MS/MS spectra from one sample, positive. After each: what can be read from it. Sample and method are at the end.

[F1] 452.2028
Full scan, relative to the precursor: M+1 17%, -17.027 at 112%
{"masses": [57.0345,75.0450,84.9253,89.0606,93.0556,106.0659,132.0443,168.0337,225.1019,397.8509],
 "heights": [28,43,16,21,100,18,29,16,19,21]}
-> C21H30N3O8+; most likely C21H26N2O8 as [M+NH4]+. No structure assigned. Likely class: Benzene and substituted derivatives. A better scan would help confirm this. Estimated probability 0.88. RT 2783 s. CE 30.
Candidates for C21H26N2O8 [M+NH4]+, with the chance of each: O=C(Nc1ccc(Cc2ccc(NC(=O)OCC(O)CO)cc2)cc1)OCC(O)CO (in silico), p=17%; O=C(Nc1ccc(Cc2ccc(NC(=O)OC(CO)CO)cc2)cc1)OC(CO)CO, p=5%; other, p=78%
Peaks: m/z 132.0443 C8H6NO+; m/z 106.0659 C7H8N+; m/z 93.0556 C3H9O3+; m/z 89.0606 C4H9O2+; m/z 75.0450 C3H7O2+; m/z 57.0345 C3H5O+

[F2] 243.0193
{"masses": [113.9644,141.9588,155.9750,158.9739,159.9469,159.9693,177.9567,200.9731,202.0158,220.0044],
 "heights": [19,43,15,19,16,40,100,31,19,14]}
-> Reads as inorganic or metal-containing ion. Estimated probability 0.80. RT 2783 s. CE 30.

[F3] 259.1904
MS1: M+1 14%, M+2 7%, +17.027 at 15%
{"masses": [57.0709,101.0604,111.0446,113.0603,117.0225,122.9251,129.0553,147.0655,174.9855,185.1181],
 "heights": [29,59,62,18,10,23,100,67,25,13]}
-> [M+H]+ of C14H26O4; best candidate, uncertain: dibutyladipate, CCCCOC(=O)CCCCC(=O)OCCCC. Likely class: Fatty Acyls. Estimated probability 0.54. RT 2784 s. CE 30.
Candidates for C14H26O4 [M+H]+, with the chance of each: dibutyladipate, CCCCOC(=O)CCCCC(=O)OCCCC, p=54%; Diisobutyl adipate, CC(C)COC(=O)CCCCC(=O)OCC(C)C, p=19%; other, p=27%
Peaks: m/z 185.1181 C10H17O3+ (loss of C4H10O); m/z 147.0655 C6H11O4+; m/z 129.0553 C6H9O3+; m/z 113.0603 C6H9O2+; m/z 111.0446 C6H7O2+; m/z 101.0604 C5H9O2+; m/z 57.0709 C4H9+

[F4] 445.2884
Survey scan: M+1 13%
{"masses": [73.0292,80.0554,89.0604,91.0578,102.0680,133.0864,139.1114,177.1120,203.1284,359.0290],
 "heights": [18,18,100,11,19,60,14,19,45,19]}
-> No formula scored well. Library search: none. RT 2785 s. CE 30.

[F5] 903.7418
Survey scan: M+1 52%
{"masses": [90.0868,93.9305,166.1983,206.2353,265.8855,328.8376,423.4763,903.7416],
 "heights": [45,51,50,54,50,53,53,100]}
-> The ion is C57H100NaO6+. This ion alone may not settle the call. Some main peaks are unassigned, so the spectrum may be mixed. RT 2787 s. CE 30.

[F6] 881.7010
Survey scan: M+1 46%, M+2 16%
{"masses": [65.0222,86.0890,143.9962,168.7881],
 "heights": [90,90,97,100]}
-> The ion is C54H98KO6+. This ion alone may not settle the call. Some main peaks are unassigned, so the spectrum may be mixed. RT 2787 s. CE 30.

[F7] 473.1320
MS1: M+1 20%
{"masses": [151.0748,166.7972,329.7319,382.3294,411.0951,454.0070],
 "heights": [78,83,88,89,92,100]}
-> The ion is C21H26KN2O8+. This ion alone may not settle the call. Some main peaks are unassigned, so the spectrum may be mixed. RT 2791 s. CE 30.

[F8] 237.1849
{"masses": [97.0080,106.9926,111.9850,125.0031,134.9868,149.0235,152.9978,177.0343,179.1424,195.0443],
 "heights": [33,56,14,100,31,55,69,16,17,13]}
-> Best ion formula, uncertain: C15H25O2+. This spectrum alone may not be enough to confirm it. Some main peaks are unassigned, so the spectrum may be mixed. The spectrum may be mixed. RT 2793 s. CE 30.

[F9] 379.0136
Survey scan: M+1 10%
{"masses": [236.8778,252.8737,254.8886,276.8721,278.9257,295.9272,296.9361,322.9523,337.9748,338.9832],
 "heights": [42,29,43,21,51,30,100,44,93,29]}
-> Reads as inorganic or metal-containing ion. Estimated probability 0.80. RT 2794 s. CE 30.

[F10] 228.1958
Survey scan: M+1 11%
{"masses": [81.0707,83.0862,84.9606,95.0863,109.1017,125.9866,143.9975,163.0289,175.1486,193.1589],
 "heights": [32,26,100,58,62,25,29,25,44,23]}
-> The ion is C13H26NO2+. Estimated probability 1.00. RT 2794 s. CE 30.
Peaks: m/z 193.1589 C13H21O+ (loss of H2O + NH3); m/z 175.1486 C13H19+ (loss of 2 H2O + NH3); m/z 109.1017 C8H13+; m/z 95.0863 C7H11+; m/z 83.0862 C6H11+; m/z 81.0707 C6H9+

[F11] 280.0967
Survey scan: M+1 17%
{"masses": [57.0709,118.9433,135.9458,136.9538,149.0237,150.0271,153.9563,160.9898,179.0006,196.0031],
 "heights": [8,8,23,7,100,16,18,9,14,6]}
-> Tentative formulas, best first: C17H14NO3+, score 0.61. If right, neutral C17H13NO3, [M+H]+. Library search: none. RT 2799 s. CE 30.

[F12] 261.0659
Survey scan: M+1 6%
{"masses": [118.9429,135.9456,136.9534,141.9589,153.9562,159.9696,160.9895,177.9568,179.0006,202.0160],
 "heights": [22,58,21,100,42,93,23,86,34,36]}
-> Probably not a sample metabolite as such: iron adduct ion, FeC9H19NO4+. Estimated probability 0.83. RT 2799 s. CE 30.

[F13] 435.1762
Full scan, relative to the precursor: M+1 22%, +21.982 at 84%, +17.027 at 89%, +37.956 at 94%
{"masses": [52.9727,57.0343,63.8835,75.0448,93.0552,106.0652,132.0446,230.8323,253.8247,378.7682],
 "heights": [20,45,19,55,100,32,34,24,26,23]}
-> Best ion formula, uncertain: C21H27N2O8+. Estimated probability 0.63. RT 2799 s. CE 30.
Candidates for C21H26N2O8 [M+H]+, with the chance of each: O=C(Nc1ccc(Cc2ccc(NC(=O)OCC(O)CO)cc2)cc1)OCC(O)CO (in silico), p=18%; other, p=82%
Peaks: m/z 132.0446 C8H6NO+; m/z 106.0652 C7H8N+; m/z 93.0552 C3H9O3+; m/z 75.0448 C3H7O2+; m/z 57.0343 C3H5O+

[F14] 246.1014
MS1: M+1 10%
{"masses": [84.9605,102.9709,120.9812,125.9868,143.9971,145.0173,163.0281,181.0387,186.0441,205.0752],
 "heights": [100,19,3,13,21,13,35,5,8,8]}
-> Probably not a sample metabolite as such: calcium adduct ion, CaC9H20NO4+. Estimated probability 0.85. RT 2800 s. CE 30.

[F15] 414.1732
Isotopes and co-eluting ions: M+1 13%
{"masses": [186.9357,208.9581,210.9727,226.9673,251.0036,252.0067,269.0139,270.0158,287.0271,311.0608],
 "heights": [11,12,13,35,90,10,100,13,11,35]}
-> Probably not a sample metabolite as such: iron adduct ion, FeC16H38O6S+. Estimated probability 0.77. RT 2802 s. CE 30.

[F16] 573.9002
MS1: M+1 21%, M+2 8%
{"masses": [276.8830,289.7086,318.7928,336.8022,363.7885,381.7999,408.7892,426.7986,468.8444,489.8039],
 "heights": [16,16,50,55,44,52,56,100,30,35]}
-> Reads as inorganic or metal-containing ion. Estimated probability 0.80. RT 2804 s. CE 30.

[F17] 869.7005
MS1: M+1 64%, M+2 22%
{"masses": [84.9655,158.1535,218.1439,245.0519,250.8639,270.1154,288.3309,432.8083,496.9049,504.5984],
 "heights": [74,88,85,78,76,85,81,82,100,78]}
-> The ion is C53H98KO6+. This ion alone may not settle the call. Some main peaks are unassigned, so the spectrum may be mixed. RT 2804 s. CE 30.

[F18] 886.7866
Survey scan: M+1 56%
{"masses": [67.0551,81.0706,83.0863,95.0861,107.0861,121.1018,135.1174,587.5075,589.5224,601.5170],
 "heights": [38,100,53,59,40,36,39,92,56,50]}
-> Best ion formula, uncertain: C56H104NO6+. RT 2804 s. CE 30.
Peaks: m/z 589.5224 C38H69O4+; m/z 135.1174 C10H15+; m/z 121.1018 C9H13+; m/z 107.0861 C8H11+; m/z 95.0861 C7H11+; m/z 83.0863 C6H11+; m/z 81.0706 C6H9+; m/z 67.0551 C5H7+

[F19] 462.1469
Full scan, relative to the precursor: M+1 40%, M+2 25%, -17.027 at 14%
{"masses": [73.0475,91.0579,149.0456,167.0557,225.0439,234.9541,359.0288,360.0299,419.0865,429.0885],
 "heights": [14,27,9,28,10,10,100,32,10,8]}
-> Reads as siloxane background ion. Estimated probability 0.95. RT 2806 s. CE 30.

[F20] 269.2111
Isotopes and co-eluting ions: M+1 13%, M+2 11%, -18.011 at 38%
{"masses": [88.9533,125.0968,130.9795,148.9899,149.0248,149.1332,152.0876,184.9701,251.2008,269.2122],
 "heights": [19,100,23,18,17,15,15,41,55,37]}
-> Best ion formula, uncertain: C16H29O3+. Estimated probability 0.86. RT 2808 s. CE 30.
Peaks: m/z 269.2122 C16H29O3+ precursor; m/z 251.2008 C16H27O2+ (loss of H2O); m/z 149.1332 C11H17+; m/z 125.0968 C8H13O+

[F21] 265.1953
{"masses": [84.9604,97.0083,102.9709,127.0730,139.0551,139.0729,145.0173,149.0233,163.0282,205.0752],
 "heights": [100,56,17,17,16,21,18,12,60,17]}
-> No formula scored well. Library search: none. The spectrum may be mixed. RT 2810 s. CE 30.

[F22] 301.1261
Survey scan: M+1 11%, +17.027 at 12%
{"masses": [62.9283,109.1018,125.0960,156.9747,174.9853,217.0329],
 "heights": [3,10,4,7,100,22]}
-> Tentative formulas, best first: C12H22NaO7+, score 0.21. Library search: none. RT 2810 s. CE 30.

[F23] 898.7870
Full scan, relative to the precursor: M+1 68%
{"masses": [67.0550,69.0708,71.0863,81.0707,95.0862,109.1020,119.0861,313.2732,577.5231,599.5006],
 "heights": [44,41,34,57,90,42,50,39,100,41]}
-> Best ion formula, uncertain: C57H104NO6+. Estimated probability 0.62. RT 2814 s. CE 30.
Peaks: m/z 577.5231 C40H67NO+•; m/z 119.0861 C9H11+; m/z 109.1020 C8H13+; m/z 95.0862 C7H11+; m/z 81.0707 C6H9+; m/z 71.0863 C5H11+; m/z 69.0708 C5H9+; m/z 67.0550 C5H7+

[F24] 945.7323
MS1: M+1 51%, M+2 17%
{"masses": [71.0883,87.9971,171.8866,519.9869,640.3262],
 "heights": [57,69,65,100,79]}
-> Best ion formula, uncertain: C59H102KO6+. This ion alone may not settle the call. Some main peaks are unassigned, so the spectrum may be mixed. RT 2817 s. CE 30.

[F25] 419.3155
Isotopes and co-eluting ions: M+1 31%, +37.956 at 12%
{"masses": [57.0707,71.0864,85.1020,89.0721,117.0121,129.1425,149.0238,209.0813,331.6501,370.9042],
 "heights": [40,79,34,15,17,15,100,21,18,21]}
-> C26H43O4+; most likely C26H42O4 as [M+H]+. No structure assigned. Likely class: Benzene and substituted derivatives. Estimated probability 0.94. RT 2818 s. CE 30.
Candidates for C26H42O4 [M+H]+, with the chance of each: Diisononyl phthalate, CC(C)CCCCCCOC(=O)c1ccccc1C(=O)OCCCCCCC(C)C, p=30%; Bis(3,5,5-trimethylhexyl) phthalate, CC(CCOC(=O)c1ccccc1C(=O)OCCC(C)CC(C)(C)C)CC(C)(C)C, p=5%; bis(2,4-dimethylheptyl) benzene-1,2-dicarboxylate, CCCC(C)CC(C)COC(=O)c1ccccc1C(=O)OCC(C)CC(C)CCC, p=3%; other, p=62%
Peaks: m/z 209.0813 C11H13O4+; m/z 149.0238 C8H5O3+; m/z 85.1020 C6H13+; m/z 71.0864 C5H11+; m/z 57.0707 C4H9+

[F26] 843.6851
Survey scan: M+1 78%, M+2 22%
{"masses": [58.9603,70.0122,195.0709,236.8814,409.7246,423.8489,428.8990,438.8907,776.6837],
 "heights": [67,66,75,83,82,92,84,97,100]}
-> The ion is C51H96KO6+. This ion alone may not settle the call. Some main peaks are unassigned, so the spectrum may be mixed. RT 2820 s. CE 30.

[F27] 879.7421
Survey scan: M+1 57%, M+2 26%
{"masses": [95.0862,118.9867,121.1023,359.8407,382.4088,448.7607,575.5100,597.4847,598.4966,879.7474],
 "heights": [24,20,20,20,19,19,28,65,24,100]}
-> The ion is C55H100NaO6+. A better scan would help confirm this. RT 2820 s. CE 30.

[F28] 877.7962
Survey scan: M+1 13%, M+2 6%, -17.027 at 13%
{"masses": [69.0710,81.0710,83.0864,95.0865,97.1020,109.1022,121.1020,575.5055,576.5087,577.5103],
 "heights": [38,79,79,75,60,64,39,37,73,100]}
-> The ion is C54H105N2O6+. This ion alone may not settle the call. Estimated probability 0.97. RT 2821 s. CE 30.
Peaks: m/z 575.5055 C37H67O4+; m/z 121.1020 C9H13+; m/z 109.1022 C8H13+; m/z 97.1020 C7H13+; m/z 95.0865 C7H11+; m/z 83.0864 C6H11+; m/z 81.0710 C6H9+; m/z 69.0710 C5H9+

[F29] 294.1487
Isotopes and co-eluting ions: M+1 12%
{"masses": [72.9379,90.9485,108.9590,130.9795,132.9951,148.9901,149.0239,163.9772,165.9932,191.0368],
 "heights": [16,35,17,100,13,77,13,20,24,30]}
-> Probably not a sample metabolite as such: iron adduct ion, FeC12H30O4+. Estimated probability 0.83. RT 2828 s. CE 30.

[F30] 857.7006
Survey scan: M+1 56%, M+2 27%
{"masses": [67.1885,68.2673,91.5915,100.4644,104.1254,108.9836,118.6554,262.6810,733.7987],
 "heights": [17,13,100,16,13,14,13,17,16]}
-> The ion is C52H98KO6+. This ion alone may not settle the call. Some main peaks are unassigned, so the spectrum may be mixed. RT 2830 s. CE 30.

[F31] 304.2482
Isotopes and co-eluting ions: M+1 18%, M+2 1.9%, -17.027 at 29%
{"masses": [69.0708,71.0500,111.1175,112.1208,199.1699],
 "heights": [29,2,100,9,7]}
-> [M+NH4]+ of C16H30O4, probably 2,2,4-Trimethyl-1,3-pentadienol diisobutyrate, CC(C)C(=O)OCC(C)(C)C(OC(=O)C(C)C)C(C)C. Likely class: Carboxylic acids and derivatives. Estimated probability 0.87. RT 2832 s. CE 30.
Candidates for C16H30O4 [M+NH4]+, with the chance of each: 2,2,4-Trimethyl-1,3-pentadienol diisobutyrate, CC(C)C(=O)OCC(C)(C)C(OC(=O)C(C)C)C(C)C, p=87%; (3-butanoyloxy-2,2,4-trimethylpentyl) butanoate, CCCC(=O)OCC(C)(C)C(OC(=O)CCC)C(C)C, p=4%; other, p=9%
Peaks: m/z 199.1699 C12H23O2+; m/z 111.1175 C8H15+; m/z 69.0708 C5H9+

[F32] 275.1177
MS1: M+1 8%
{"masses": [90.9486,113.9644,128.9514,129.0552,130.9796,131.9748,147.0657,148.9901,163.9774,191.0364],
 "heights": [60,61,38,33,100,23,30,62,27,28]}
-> Probably not a sample metabolite as such: iron adduct ion, FeC11H25NO3+. Estimated probability 0.91. RT 2832 s. CE 30.

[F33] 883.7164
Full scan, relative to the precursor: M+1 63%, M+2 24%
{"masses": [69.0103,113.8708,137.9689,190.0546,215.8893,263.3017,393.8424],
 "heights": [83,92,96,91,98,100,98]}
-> The ion is C54H100KO6+. This ion alone may not settle the call. Some main peaks are unassigned, so the spectrum may be mixed. RT 2832 s. CE 30.

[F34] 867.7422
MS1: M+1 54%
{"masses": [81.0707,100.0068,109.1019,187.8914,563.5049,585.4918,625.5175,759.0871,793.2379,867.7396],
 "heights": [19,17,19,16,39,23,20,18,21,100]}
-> The ion is C54H100NaO6+. This ion alone may not settle the call. RT 2832 s. CE 30.

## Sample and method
Study organism: Reticulitermes speratus
Instrument: Q Exactive
Run details: isolate: SMC_MT552; tissue: Soldier midgut content; organism: Reticulitermes speratus
Accession: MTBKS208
